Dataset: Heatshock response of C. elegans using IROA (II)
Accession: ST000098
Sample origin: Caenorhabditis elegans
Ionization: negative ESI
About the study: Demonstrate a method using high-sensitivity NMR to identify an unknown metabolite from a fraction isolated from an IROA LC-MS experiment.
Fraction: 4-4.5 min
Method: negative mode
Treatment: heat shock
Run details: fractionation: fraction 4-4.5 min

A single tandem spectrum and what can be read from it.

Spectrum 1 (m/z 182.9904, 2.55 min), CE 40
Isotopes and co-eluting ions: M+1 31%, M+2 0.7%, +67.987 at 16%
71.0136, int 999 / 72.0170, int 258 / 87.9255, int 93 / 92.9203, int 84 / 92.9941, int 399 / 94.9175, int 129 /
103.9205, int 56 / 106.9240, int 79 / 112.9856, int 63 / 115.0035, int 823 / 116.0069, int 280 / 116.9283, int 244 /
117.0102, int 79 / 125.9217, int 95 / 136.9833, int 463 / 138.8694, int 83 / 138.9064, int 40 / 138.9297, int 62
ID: No confident match or formula.
